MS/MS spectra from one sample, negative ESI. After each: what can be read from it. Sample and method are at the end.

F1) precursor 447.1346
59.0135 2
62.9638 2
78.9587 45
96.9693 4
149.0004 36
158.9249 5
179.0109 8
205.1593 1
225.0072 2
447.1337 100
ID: Tentative composition C19H29O8P2-. Observed at 3.8 min. CE 35.
Fragment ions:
  78.9587 O3P-
  96.9693 H2O4P-
  149.0004 C4H6O4P-
  179.0109 C5H8O5P-
  225.0072 C6H11O5P2-
  447.1337 C19H29O8P2- precursor
Possible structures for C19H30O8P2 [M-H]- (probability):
  CC(C)(C)c1ccc(OP2(=O)OCC3(COP(=O)(O)OC3)CO2)c(C(C)(C)C)c1: 47%
  not listed: 53%

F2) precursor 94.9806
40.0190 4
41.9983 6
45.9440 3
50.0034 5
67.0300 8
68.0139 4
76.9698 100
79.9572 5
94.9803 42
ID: Likely inorganic or metal-containing ion. Observed at 14.8 min. CE 35.

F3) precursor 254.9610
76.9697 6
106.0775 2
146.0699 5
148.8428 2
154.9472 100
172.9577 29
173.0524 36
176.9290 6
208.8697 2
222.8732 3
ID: Likely inorganic or metal-containing ion. The spectrum may be mixed. Observed at 11.1 min. CE 35.

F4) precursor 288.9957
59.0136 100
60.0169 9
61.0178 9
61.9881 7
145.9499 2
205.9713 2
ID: Small ions: 59.0136 C2H3O2-. Formula candidates: C9H9N2O5S2- 0.66. Top candidate: [M-H]- of C9H10N2O5S2. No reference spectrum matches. Observed at 1.3 min. CE 35.

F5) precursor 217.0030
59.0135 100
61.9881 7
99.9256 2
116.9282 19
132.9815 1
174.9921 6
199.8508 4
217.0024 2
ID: Small ions: 59.0135 C2H3O2-. Formula candidates: C4H11O6P2- 0.18. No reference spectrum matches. Observed at 9.1 min. CE 35.

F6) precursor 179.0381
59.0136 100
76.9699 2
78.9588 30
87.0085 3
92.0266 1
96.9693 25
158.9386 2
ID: Tentative composition C6H11O4S-. Observed at 12.1 min. CE 35.
Fragment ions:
  59.0136 C2H3O2- (loss of C4H8O2S)

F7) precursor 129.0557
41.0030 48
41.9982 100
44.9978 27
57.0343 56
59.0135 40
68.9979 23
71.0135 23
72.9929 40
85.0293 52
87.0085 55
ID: The ion is C6H9O3-. Observed at 6.8 min. CE 35.
Fragment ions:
  41.0030 C2HO- (loss of C4H8O2)
  44.9978 CHO2- (loss of C5H8O)
  57.0343 C3H5O- (loss of C3H4O2)
  59.0135 C2H3O2- (loss of C4H6O)
  68.9979 C3HO2- (loss of C3H8O)
  71.0135 C3H3O2- (loss of C3H6O)
  72.9929 C2HO3- (loss of C4H8)
  85.0293 C4H5O2- (loss of C2H4O)
  87.0085 C3H3O3- (loss of C3H6)

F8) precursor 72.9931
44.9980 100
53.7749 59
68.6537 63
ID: The ion is C2HO3-. Possibly formed in the source. The spectrum may be mixed. Observed at 13.7 min. CE 35.

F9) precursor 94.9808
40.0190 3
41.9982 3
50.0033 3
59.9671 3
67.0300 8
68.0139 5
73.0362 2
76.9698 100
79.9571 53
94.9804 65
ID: Tentative composition CH3O3S-. Possibly formed in the source. Observed at 3.8 min. CE 35.
Fragment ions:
  76.9698 CHO2S- (loss of H2O)
  94.9804 CH3O3S- precursor

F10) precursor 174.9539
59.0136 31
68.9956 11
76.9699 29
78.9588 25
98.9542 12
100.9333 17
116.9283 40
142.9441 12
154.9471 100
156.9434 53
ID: Likely inorganic or metal-containing ion. Observed at 9.5 min. CE 35.

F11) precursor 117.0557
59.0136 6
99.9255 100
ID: Ion C5H9O3-, likely [M-H]- of C5H10O3; structure open. Some main peaks are unassigned, so the spectrum may be mixed. The spectrum may be mixed. Observed at 4.9 min. CE 35.

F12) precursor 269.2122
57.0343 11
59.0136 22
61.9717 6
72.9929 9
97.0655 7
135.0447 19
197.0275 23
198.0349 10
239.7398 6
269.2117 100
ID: Tentative composition C16H29O3-. Observed at 1.5 min. CE 35.

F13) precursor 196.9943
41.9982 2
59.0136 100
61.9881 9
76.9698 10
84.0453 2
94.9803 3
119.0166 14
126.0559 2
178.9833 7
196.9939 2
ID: Formula candidates: C5H9O4S2- 0.70. Top candidate: [M-H]- of C5H10O4S2. Under C5H9O4S2-: main product ions: 178.9833 C5H7O3S2-, 119.0166 C4H7O2S-, 76.9698 CHO2S-, 59.0136 C2H3O2-. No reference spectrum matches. Observed at 8.4 min. CE 35.

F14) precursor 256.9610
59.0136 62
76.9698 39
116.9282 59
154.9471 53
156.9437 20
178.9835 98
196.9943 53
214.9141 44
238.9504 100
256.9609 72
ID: Likely inorganic or metal-containing ion. Observed at 9.5 min. CE 35.

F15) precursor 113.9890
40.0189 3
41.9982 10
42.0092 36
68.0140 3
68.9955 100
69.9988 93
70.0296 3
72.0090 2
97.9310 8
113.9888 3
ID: The ion is C2F3O2-. What was isolated is the M+1 isotope of that ion. Observed at 1.4 min. CE 35.

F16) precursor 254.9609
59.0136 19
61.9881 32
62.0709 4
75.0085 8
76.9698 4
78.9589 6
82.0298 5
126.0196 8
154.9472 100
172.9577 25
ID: Likely inorganic or metal-containing ion. The spectrum may be mixed. Observed at 10.3 min. CE 35.

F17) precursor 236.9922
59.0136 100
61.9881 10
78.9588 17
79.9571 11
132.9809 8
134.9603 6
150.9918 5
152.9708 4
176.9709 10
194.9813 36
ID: Likely inorganic or metal-containing ion. The spectrum may be mixed. Observed at 13.4 min. CE 35.

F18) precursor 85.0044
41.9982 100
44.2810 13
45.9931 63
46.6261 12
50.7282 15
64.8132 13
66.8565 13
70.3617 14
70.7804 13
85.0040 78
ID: The ion is C2HN2O2-. Observed at 13.5 min. CE 35.
Fragment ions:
  41.9982 CNO- (loss of HNCO)
  85.0040 C2HN2O2- precursor

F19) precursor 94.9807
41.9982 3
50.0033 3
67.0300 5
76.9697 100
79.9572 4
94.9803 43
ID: Likely inorganic or metal-containing ion. Observed at 13.5 min. CE 35.

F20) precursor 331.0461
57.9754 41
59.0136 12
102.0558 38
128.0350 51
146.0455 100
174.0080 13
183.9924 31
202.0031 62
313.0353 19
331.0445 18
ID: Mass differences fit H2O to 313.0353, C5H7NO3 to 202.0031. Small ions: 146.0455 C5H8NO4-, 128.0350 C5H6NO3-, 102.0558 C4H8NO2-, 59.0136 C2H3O2-. No confident formula. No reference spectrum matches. Observed at 12.4 min. CE 35.

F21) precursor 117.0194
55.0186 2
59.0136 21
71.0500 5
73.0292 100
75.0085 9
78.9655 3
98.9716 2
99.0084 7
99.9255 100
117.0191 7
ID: The ion is C4H5O4-. The spectrum may be mixed. Observed at 12.8 min. CE 35.
Fragment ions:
  59.0136 C2H3O2- (loss of C2H2O2)
  73.0292 C3H5O2- (loss of CO2)
  75.0085 C2H3O3- (loss of C2H2O)
  99.0084 C4H3O3- (loss of H2O)
  117.0191 C4H5O4- precursor

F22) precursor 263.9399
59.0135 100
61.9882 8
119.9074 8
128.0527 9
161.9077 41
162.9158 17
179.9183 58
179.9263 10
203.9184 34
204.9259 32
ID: Likely inorganic or metal-containing ion. Observed at 6.7 min. CE 35.

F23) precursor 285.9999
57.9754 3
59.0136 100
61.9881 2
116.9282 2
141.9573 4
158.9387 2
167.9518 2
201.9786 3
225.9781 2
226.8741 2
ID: Small ions: 59.0136 C2H3O2-. Formula candidates: C5H10N3O7P2- 0.08. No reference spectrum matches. Observed at 8.5 min. CE 35.

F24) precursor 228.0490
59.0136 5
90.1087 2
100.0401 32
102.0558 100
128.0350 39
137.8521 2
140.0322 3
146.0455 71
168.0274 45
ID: Mass differences fit C2H4O2 to 168.0274. Small ions: 146.0455 C5H8NO4-, 128.0350 C5H6NO3-, 102.0558 C4H8NO2-, 100.0401 C4H6NO2-. No confident formula. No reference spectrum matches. Observed at 12.4 min. CE 35.

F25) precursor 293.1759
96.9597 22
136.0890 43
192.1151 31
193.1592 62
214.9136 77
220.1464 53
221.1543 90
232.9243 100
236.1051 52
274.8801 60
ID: Ion C17H25O4-, likely [M-H]- of C17H26O4; structure open. The spectrum may be mixed. Observed at 12.3 min. CE 35.
Fragment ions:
  136.0890 C9H12O-•
  192.1151 C12H16O2-•
  193.1592 C13H21O- (loss of C4H4O3)
  220.1464 C14H20O2-•
  221.1543 C14H21O2- (loss of C3H4O2)
  236.1051 C13H16O4-•
Possible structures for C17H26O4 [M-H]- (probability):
  CC(C)(C)C1=CC(O)(CCC(=O)O)C=C(C(C)(C)C)C1=O: 29%
  2-(3,5-ditert-butyl-4-hydroxyphenoxy)propanoic acid, CC(Oc1cc(C(C)(C)C)c(O)c(C(C)(C)C)c1)C(=O)O: 4%
  CCOC(=O)C1=CC(O)(C(C)(C)C)C(=O)C(C(C)(C)C)=C1: 3%
  not listed: 64%

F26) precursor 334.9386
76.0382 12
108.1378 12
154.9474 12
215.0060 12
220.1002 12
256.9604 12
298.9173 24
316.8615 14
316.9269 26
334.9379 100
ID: Likely inorganic or metal-containing ion. Observed at 11.8 min. CE 35.

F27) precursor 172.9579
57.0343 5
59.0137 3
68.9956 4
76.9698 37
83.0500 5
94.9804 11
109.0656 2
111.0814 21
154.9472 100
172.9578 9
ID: Likely inorganic or metal-containing ion. Observed at 9.4 min. CE 35.

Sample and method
Organism or sample type: Homo sapiens
Mass spectrometer: Thermo Orbitrap Fusion Lumos Tribrid
Preparation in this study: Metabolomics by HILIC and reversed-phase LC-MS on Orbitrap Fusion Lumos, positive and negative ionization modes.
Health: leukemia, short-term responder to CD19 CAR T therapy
Method: HILIC negative mode
Treatment: rapamycin (mTOR inhibitor)
Material: CAR-T cells
Sample metadata: outcome: Short term responders
Title: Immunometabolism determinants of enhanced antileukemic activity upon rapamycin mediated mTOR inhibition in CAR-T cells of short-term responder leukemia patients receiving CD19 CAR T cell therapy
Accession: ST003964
